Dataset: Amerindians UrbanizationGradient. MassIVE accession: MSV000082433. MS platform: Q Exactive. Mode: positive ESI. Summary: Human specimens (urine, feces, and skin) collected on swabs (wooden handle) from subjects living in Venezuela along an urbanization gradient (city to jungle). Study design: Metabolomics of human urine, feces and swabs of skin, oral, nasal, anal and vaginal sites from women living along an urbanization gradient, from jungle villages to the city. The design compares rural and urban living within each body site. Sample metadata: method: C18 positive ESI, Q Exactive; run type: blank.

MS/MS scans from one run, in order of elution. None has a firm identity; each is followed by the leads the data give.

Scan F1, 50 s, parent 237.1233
mz 175.1230 abund 1000 C11H15N2+ (CH2O3 lost); mz 148.1121 abund 978 C10H14N+ (C2H3NO3 lost); mz 176.1264 abund 211; mz 158.0965 abund 193 C11H12N+ (CH5NO3 lost); mz 149.1156 abund 187; mz 84.0809 abund 146 C5H10N+ (C7H7NO3 lost); mz 94.0652 abund 112 C6H8N+ (C6H9NO3 lost); mz 101.0597 abund 110 C5H9O2+ (C7H8N2O lost); mz 137.1074 abund 103 C8H13N2+ (C4H4O3 lost); mz 138.0550 abund 78 C7H8NO2+ (C5H9NO lost); mz 176.1073 abund 77 C11H14NO+ (CH3NO2 lost); mz 142.0500 abund 71 C6H8NO3+ (C6H9N lost); mz 237.1237 abund 59 C12H17N2O3+ (precursor); mz 192.0655 abund 55 C10H10NO3+ (C2H7N lost); mz 82.0653 abund 53 C5H8N+ (C7H9NO3 lost); mz 55.0548 abund 52 C4H7+ (C8H10N2O3 lost); mz 219.1131 abund 51 C12H15N2O2+ (H2O lost); mz 120.0808 abund 48 C8H10N+ (C4H7NO3 lost)
Assignment: Composition C12H17N2O3+; not identified further.
Structure candidates for C12H18N2O4 [M+H-H2O]+, most likely first: 0.25 pyrraline, NC(CCCCn1c(C=O)ccc1CO)C(=O)O; 0.75 other

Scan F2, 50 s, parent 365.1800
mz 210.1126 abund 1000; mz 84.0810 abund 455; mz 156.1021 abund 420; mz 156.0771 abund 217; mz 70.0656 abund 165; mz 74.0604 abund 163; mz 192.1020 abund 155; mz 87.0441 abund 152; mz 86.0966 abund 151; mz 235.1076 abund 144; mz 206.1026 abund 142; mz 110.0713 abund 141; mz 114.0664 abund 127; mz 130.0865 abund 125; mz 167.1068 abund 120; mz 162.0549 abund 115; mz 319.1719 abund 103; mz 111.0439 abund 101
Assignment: Small ions: 87.0441 C4H7O2+, 86.0966 C5H12N+, 84.0810 C5H10N+, 74.0604 C3H8NO+, 70.0656 C4H8N+. Commonly read as 86.0966 (leucine or isoleucine immonium), 84.0810 (lysine or pipecolate immonium), 70.0656 (proline immonium), though other structures fit. Ranked ion formulas (unconfirmed): C17H25N4O5+ 0.14.

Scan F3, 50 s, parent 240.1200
mz 240.1226 abund 1000 C10H19NNaO4+ (precursor); mz 194.0812 abund 635; mz 140.0706 abund 483 C7H10NO2+ (C3H9NaO2 lost); mz 95.0492 abund 378 C6H7O+ (C4H12NNaO3 lost); mz 222.1115 abund 246 C10H17NNaO3+ (H2O lost); mz 101.0598 abund 237 C5H9O2+ (C5H10NNaO2 lost); mz 165.0547 abund 230; mz 116.0707 abund 185 C5H10NO2+ (C5H9NaO2 lost); mz 123.0441 abund 179 C7H7O2+ (C3H12NNaO2 lost); mz 194.1157 abund 165 C9H17NNaO2+ (CH2O2 lost); mz 204.0658 abund 159; mz 87.0442 abund 151 C4H7O2+ (C6H12NNaO2 lost); mz 70.0655 abund 148 C4H8N+ (C6H11NaO4 lost); mz 84.0809 abund 134 C5H10N+ (C5H9NaO4 lost); mz 223.0947 abund 132 C10H16NaO4+ (NH3 lost); mz 55.0548 abund 131 C4H7+ (C6H12NNaO4 lost); mz 166.0861 abund 121 C9H12NO2+ (CH7NaO2 lost); mz 222.0767 abund 121
Assignment: Ion formula probably C10H19NNaO4+. This ion alone may not settle the call.

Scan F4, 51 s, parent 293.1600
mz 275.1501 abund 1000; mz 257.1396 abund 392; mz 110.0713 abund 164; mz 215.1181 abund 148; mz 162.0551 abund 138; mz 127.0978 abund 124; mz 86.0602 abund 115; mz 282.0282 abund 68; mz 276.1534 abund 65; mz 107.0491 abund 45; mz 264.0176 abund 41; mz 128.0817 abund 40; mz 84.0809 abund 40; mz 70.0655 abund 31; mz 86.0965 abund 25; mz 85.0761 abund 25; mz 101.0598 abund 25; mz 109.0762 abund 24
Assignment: Neutral losses: H2O to 275.1501, 2 H2O to 257.1396. Small ions: 86.0602 C4H8NO+. Ranked ion formulas (unconfirmed): C14H21N4O3+ 0.32.

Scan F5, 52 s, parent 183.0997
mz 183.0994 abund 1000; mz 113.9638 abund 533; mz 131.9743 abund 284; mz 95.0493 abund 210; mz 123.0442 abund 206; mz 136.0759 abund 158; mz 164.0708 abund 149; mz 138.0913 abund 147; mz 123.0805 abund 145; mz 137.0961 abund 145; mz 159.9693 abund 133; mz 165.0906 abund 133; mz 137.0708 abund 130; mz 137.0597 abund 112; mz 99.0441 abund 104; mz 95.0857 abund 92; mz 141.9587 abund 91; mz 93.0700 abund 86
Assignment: Ion formula probably C6H11N6O+.

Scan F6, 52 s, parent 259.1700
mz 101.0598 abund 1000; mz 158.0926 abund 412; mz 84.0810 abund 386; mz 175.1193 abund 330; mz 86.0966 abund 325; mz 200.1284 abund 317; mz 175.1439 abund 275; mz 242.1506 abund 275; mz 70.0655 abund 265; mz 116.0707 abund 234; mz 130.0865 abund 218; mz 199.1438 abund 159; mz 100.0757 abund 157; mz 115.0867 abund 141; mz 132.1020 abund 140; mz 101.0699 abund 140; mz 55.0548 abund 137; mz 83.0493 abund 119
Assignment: Small ions: 86.0966 C5H12N+, 84.0810 C5H10N+, 70.0655 C4H8N+, 55.0548 C4H7+. Commonly read as 86.0966 (leucine or isoleucine immonium), 84.0810 (lysine or pipecolate immonium), 70.0655 (proline immonium), though other structures fit.

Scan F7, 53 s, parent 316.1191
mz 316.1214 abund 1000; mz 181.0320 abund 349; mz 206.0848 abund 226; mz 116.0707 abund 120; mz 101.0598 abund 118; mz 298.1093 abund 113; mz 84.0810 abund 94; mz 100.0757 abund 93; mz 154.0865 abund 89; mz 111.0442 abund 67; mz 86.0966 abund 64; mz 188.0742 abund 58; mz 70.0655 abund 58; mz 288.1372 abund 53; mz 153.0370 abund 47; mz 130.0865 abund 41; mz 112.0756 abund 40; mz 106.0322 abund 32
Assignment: Neutral losses: H2O to 298.1093. Small ions: 116.0707 C5H10NO2+, 86.0966 C5H12N+, 84.0810 C5H10N+, 70.0655 C4H8N+. Commonly read as 86.0966 (leucine or isoleucine immonium), 84.0810 (lysine or pipecolate immonium), 70.0655 (proline immonium), though other structures fit. Ranked ion formulas (unconfirmed): C14H22NO5S+ 0.41.

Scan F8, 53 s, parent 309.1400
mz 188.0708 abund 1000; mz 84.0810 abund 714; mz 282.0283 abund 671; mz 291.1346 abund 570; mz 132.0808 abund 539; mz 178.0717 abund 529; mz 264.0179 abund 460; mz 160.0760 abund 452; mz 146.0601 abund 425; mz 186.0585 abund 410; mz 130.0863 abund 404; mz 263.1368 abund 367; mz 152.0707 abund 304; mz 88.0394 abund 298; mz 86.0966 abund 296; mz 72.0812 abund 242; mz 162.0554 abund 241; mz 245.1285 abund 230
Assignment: Reads as metal adduct ion.

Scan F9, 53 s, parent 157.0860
mz 97.0649 abund 1000 C6H9O+ (C2H4O2 lost); mz 112.0757 abund 309; mz 139.0754 abund 267 C8H11O2+ (H2O lost); mz 111.0805 abund 243 C7H11O+ (CH2O2 lost); mz 157.0859 abund 126 C8H13O3+ (precursor); mz 125.0026 abund 78; mz 72.0811 abund 74; mz 93.0700 abund 72 C7H9+ (CH2O2 + H2O lost); mz 55.0183 abund 66 C3H3O+ (C5H10O2 lost); mz 69.0702 abund 61 C5H9+ (C3H4O3 lost); mz 145.0372 abund 55; mz 110.0714 abund 48; mz 111.0442 abund 41 C6H7O2+ (C2H6O lost); mz 87.0442 abund 41 C4H7O2+ (C4H6O lost); mz 84.0809 abund 34; mz 138.0912 abund 32; mz 55.0548 abund 32; mz 83.0493 abund 32
Assignment: Likely formula C8H12O3 ([M+H]+, ion C8H13O3+).
Structure candidates for C8H12O3 [M+H]+, most likely first: 0.14 6-(2-oxopropyl)oxan-2-one, CC(=O)CC1CCCC(=O)O1; 0.08 5-butanoyloxolan-2-one, CCCC(=O)C1CCC(=O)O1; 0.04 3-(3-oxobutyl)oxolan-2-one, CC(=O)CCC1CCOC1=O; 0.74 other

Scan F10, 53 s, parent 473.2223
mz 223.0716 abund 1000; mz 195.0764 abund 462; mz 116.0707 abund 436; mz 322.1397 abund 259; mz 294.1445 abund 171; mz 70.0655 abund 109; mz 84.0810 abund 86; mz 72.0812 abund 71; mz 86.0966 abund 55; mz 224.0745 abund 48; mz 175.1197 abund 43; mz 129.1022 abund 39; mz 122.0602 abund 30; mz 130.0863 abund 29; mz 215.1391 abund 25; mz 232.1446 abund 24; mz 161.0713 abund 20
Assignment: Small ions: 116.0707 C5H10NO2+, 86.0966 C5H12N+, 84.0810 C5H10N+, 72.0812 C4H10N+, 70.0655 C4H8N+.

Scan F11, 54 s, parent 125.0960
mz 107.0856 abund 1000 C8H11+ (H2O lost); mz 125.0962 abund 846 C8H13O+ (precursor); mz 84.9599 abund 732; mz 83.0493 abund 637 C5H7O+ (C3H6 lost); mz 55.0548 abund 518 C4H7+ (C4H6O lost); mz 69.0339 abund 263 C4H5O+ (C4H8 lost); mz 79.0545 abund 262 C6H7+ (C2H6O lost); mz 81.0701 abund 210 C6H9+ (C2H4O lost); mz 102.9703 abund 160; mz 83.0857 abund 150 C6H11+ (C2H2O lost); mz 97.0649 abund 141 C6H9O+ (C2H4 lost); mz 55.0184 abund 119 C3H3O+ (C5H10 lost); mz 91.0543 abund 92 C7H7+ (CH6O lost); mz 105.0699 abund 85; mz 120.9808 abund 84; mz 109.0649 abund 79 C7H9O+ (CH4 lost); mz 69.0703 abund 73 C5H9+ (C3H4O lost); mz 56.9653 abund 62
Assignment: Ion formula probably C8H13O+.

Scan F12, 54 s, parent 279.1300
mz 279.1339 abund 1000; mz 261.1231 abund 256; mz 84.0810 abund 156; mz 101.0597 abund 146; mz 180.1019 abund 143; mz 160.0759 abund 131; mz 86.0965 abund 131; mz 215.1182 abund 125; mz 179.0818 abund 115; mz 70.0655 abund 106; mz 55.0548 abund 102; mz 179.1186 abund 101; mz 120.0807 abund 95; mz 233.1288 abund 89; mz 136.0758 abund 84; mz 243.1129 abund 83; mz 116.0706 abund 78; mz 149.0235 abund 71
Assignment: Small ions: 120.0807 C8H10N+, 116.0706 C5H10NO2+, 86.0965 C5H12N+, 84.0810 C5H10N+, 70.0655 C4H8N+, 55.0548 C4H7+. Commonly read as 120.0807 (phenylalanine immonium), 86.0965 (leucine or isoleucine immonium), 84.0810 (lysine or pipecolate immonium), though other structures fit.

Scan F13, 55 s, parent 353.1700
mz 353.1723 abund 1000 C17H25N2O6+ (precursor); mz 84.0810 abund 460 C5H10N+; mz 120.0809 abund 239 C8H10N+; mz 86.0967 abund 129 C5H12N+; mz 130.0865 abund 127 C6H12NO2+; mz 335.1602 abund 106 C17H23N2O5+ (H2O lost); mz 70.0655 abund 106 C4H8N+; mz 136.0759 abund 97 C8H10NO+; mz 207.1125 abund 94 C11H15N2O2+ (C6H10O4 lost); mz 208.0965 abund 86 C11H14NO3+ (C6H11NO3 lost); mz 101.0599 abund 81 C5H9O2+; mz 81.0337 abund 72 C5H5O+; mz 128.0704 abund 71 C6H10NO2+; mz 129.1024 abund 69 C6H13N2O+; mz 127.0390 abund 67 C6H7O3+; mz 116.0708 abund 66 C5H10NO2+; mz 307.1652 abund 65 C16H23N2O4+ (CH2O2 lost); mz 147.0581 abund 61
Assignment: Likely formula C17H24N2O6 ([M+H]+, ion C17H25N2O6+).
Structure candidates for C17H24N2O6 [M+H]+, most likely first: 0.26 CC(=O)NC(CCCCNC(Cc1ccc(O)cc1)C(=O)O)C(=O)O; 0.74 other

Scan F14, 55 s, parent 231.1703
mz 86.0966 abund 1000 C5H12N+ (C6H11NO3 lost); mz 72.0811 abund 697 C4H10N+ (C7H13NO3 lost); mz 184.1333 abund 331 C10H18NO2+ (CH5NO lost); mz 166.1228 abund 97 C10H16NO+ (CH7NO2 lost); mz 185.1370 abund 76; mz 231.1704 abund 71 C11H23N2O3+ (precursor); mz 132.1020 abund 52 C6H14NO2+ (C5H9NO lost); mz 185.1642 abund 43 C10H21N2O+ (CH2O2 lost); mz 118.0862 abund 33; mz 55.0548 abund 30; mz 87.0998 abund 28; mz 167.1262 abund 22
Assignment: [M+H]+ of C11H22N2O3; a weak lead is ValylIsoleucine, CCC(C)C(NC(=O)C(N)C(C)C)C(=O)O or something close to it.

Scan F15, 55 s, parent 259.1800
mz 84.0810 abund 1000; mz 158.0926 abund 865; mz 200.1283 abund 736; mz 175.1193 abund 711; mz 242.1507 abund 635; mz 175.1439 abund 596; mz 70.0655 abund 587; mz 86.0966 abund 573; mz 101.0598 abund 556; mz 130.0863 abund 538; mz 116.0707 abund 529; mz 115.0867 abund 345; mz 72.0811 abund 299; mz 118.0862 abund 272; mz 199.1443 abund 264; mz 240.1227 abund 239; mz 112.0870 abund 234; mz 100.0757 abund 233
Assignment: Small ions: 115.0867 C5H11N2O+, 86.0966 C5H12N+, 84.0810 C5H10N+, 72.0811 C4H10N+, 70.0655 C4H8N+. Commonly read as 86.0966 (leucine or isoleucine immonium), 84.0810 (lysine or pipecolate immonium), 70.0655 (proline immonium), though other structures fit.

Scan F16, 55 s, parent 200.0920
mz 182.0813 abund 1000 C9H12NO3+ (H2O lost); mz 154.0863 abund 589 C8H12NO2+ (CH2O2 lost); mz 165.0548 abund 421 C9H9O3+ (H2O + NH3 lost); mz 136.0757 abund 374 C8H10NO+ (CH2O2 + H2O lost); mz 183.0654 abund 363 C9H11O4+ (NH3 lost); mz 137.0598 abund 273 C8H9O2+ (CH5NO2 lost); mz 114.0663 abund 196; mz 200.0919 abund 180 C9H14NO4+ (precursor); mz 164.0706 abund 135 C9H10NO2+ (2 H2O lost); mz 126.0915 abund 108 C7H12NO+ (C2H2O3 lost); mz 95.0492 abund 106 C6H7O+ (C3H7NO3 lost); mz 123.0440 abund 105 C7H7O2+ (C2H7NO2 lost); mz 70.0655 abund 93 C4H8N+ (C5H6O4 lost); mz 153.1388 abund 68; mz 109.0648 abund 65 C7H9O+ (C2H5NO3 lost); mz 84.0810 abund 63 C5H10N+ (C4H4O4 lost); mz 155.0706 abund 57 C8H11O3+ (CH3NO lost); mz 111.0805 abund 54 C7H11O+ (C2H3NO3 lost)
Assignment: Composition C9H14NO4+; not identified further. A better scan would help confirm this.

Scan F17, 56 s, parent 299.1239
mz 222.0764 abund 1000 C11H12NO4+ (C2H7NO2 lost); mz 264.0866 abund 865 C13H14NO5+ (H2O + NH3 lost); mz 194.0813 abund 559 C10H12NO3+ (C3H7NO3 lost); mz 84.0810 abund 465 C5H10N+; mz 116.0707 abund 435 C5H10NO2+ (C8H9NO4 lost); mz 221.0924 abund 421 C11H13N2O3+ (C2H6O3 lost); mz 178.0863 abund 379 C10H12NO2+ (C3H7NO4 lost); mz 246.0762 abund 378 C13H12NO4+ (2 H2O + NH3 lost); mz 239.1027 abund 310 C11H15N2O4+ (C2H4O2 lost); mz 236.0919 abund 269 C12H14NO4+ (CH5NO2 lost); mz 86.0966 abund 244 C5H12N+; mz 87.0442 abund 195 C4H7O2+; mz 70.0655 abund 180 C4H8N+; mz 148.1122 abund 151 C10H14N+ (C3H5NO6 lost); mz 204.0664 abund 127 C11H10NO3+ (C2H9NO3 lost); mz 130.0865 abund 120 C6H12NO2+ (C7H7NO4 lost); mz 203.0816 abund 110 C11H11N2O2+ (C2H8O4 lost); mz 160.0758 abund 106 C10H10NO+ (C3H9NO5 lost)
Assignment: Ion formula probably C13H19N2O6+.
Structure candidates for C13H15NO6 [M+NH4]+, most likely first: 0.16 O=C(O)CCc1cc(O)c2n(c1=O)C(C(=O)O)CCC2; 0.84 other

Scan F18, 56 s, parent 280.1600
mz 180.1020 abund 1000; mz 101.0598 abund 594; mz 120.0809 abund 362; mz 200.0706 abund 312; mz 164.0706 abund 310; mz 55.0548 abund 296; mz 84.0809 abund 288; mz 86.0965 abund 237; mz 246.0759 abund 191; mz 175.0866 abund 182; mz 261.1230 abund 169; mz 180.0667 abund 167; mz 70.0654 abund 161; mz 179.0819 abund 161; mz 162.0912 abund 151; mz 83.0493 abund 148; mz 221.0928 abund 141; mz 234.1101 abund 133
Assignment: Small ions: 70.0654 C4H8N+, 55.0548 C4H7+. Commonly read as 70.0654 (proline immonium), though other structures fit.

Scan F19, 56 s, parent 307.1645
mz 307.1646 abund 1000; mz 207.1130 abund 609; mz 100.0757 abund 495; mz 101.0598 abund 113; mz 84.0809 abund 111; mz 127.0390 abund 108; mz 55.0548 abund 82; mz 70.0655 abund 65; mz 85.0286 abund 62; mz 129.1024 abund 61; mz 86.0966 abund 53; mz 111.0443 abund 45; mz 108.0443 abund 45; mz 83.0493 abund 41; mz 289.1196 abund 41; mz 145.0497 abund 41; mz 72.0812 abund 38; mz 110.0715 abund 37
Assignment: Small ions: 86.0966 C5H12N+, 85.0286 C4H5O2+, 84.0809 C5H10N+, 72.0812 C4H10N+, 70.0655 C4H8N+, 55.0548 C4H7+. Commonly read as 84.0809 (lysine or pipecolate immonium), though other structures fit. Ranked ion formulas (unconfirmed): C16H23N2O4+ 0.44.

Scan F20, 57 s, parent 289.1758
mz 289.1759 abund 1000 C13H25N2O5+ (precursor); mz 101.0598 abund 257 C5H9O2+ (C8H16N2O3 lost); mz 143.1180 abund 129 C7H15N2O+ (C6H10O4 lost); mz 196.1082 abund 129; mz 271.0812 abund 108; mz 72.0811 abund 98 C4H10N+; mz 165.0548 abund 79; mz 253.0706 abund 67; mz 127.0390 abund 56 C6H7O3+ (C7H18N2O2 lost); mz 189.1234 abund 56 C8H17N2O3+ (C5H8O2 lost); mz 178.0977 abund 53; mz 225.0761 abund 52; mz 183.0654 abund 48; mz 100.0758 abund 48 C5H10NO+ (C8H15NO4 lost); mz 55.0548 abund 46 C4H7+; mz 193.0497 abund 43; mz 235.0604 abund 43; mz 118.0864 abund 40 C5H12NO2+ (C8H13NO3 lost)
Assignment: Likely formula C13H24N2O5 ([M+H]+, ion C13H25N2O5+). A better scan would help confirm this.

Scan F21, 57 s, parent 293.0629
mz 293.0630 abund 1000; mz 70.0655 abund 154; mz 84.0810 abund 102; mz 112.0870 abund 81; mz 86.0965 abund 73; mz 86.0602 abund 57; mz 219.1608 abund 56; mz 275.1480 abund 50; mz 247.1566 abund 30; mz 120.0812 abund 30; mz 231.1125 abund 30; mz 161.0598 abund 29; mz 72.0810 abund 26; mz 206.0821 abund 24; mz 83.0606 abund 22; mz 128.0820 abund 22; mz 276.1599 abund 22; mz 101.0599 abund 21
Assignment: Small ions: 86.0965 C5H12N+, 86.0602 C4H8NO+, 84.0810 C5H10N+, 83.0606 C4H7N2+, 72.0810 C4H10N+, 70.0655 C4H8N+. Commonly read as 86.0965 (leucine or isoleucine immonium), 84.0810 (lysine or pipecolate immonium), 70.0655 (proline immonium), though other structures fit.

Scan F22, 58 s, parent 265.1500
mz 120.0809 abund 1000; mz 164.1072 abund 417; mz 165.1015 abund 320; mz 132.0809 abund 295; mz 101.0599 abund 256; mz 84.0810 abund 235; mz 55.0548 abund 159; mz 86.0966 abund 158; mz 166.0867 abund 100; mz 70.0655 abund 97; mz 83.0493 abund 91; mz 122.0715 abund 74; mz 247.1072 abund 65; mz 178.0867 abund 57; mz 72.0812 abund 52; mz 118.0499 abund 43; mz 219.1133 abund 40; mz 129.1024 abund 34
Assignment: Small ions: 132.0809 C9H10N+, 120.0809 C8H10N+, 86.0966 C5H12N+, 84.0810 C5H10N+, 72.0812 C4H10N+, 70.0655 C4H8N+, 55.0548 C4H7+. Commonly read as 120.0809 (phenylalanine immonium), 86.0966 (leucine or isoleucine immonium), 84.0810 (lysine or pipecolate immonium), though other structures fit.

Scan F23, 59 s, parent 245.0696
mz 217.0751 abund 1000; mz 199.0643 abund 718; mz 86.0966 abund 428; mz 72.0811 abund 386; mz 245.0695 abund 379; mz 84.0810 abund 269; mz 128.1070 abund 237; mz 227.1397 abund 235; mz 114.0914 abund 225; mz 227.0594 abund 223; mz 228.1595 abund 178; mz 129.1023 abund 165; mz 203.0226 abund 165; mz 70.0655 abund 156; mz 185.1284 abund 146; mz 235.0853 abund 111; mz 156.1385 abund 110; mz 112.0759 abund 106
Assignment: Neutral losses: H2O to 227.0594, CO to 217.0751, C3H6 to 203.0226, CH2O2 to 199.0643. Small ions: 86.0966 C5H12N+, 84.0810 C5H10N+, 72.0811 C4H10N+, 70.0655 C4H8N+. Commonly read as 86.0966 (leucine or isoleucine immonium), 84.0810 (lysine or pipecolate immonium), 70.0655 (proline immonium), though other structures fit. Ranked ion formulas (unconfirmed): C10H14ClN2O3+ 0.19; C8H13N4O3S+ 0.08.

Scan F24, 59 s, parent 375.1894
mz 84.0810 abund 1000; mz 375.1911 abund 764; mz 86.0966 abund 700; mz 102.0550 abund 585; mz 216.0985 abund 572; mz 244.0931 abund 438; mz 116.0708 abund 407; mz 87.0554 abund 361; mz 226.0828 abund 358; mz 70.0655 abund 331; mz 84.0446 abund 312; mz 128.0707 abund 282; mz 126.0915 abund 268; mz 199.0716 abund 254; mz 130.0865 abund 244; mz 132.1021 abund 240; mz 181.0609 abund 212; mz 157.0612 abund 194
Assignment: Small ions: 116.0708 C5H10NO2+, 102.0550 C4H8NO2+, 87.0554 C3H7N2O+, 86.0966 C5H12N+, 84.0810 C5H10N+, 84.0446 C4H6NO+, 70.0655 C4H8N+. Commonly read as 86.0966 (leucine or isoleucine immonium), 84.0810 (lysine or pipecolate immonium), 84.0446 (glutamate or glutamine fragment), though other structures fit. Ranked ion formulas (unconfirmed): C20H27N2O5+ 0.27.

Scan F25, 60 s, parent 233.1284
mz 233.1287 abund 1000 C13H17N2O2+ (precursor); mz 133.0761 abund 381 C8H9N2+ (C5H8O2 lost); mz 86.0966 abund 173 C5H12N+ (C8H5NO2 lost); mz 101.0598 abund 132 C5H9O2+ (C8H8N2 lost); mz 74.0604 abund 89 C3H8NO+ (C10H9NO lost); mz 55.0548 abund 88 C4H7+ (C9H10N2O2 lost); mz 87.0998 abund 70; mz 84.0810 abund 63 C5H10N+ (C8H7NO2 lost); mz 72.0811 abund 53 C4H10N+ (C9H7NO2 lost); mz 186.1387 abund 52; mz 83.0494 abund 40 C5H7O+ (C8H10N2O lost); mz 132.1020 abund 28; mz 73.0843 abund 22; mz 95.0856 abund 22 C7H11+ (C6H6N2O2 lost); mz 70.0657 abund 20 C4H8N+ (C9H9NO2 lost); mz 187.1429 abund 19; mz 186.1132 abund 16; mz 86.0604 abund 16 C4H8NO+ (C9H9NO lost)
Assignment: Ion formula probably C13H17N2O2+.
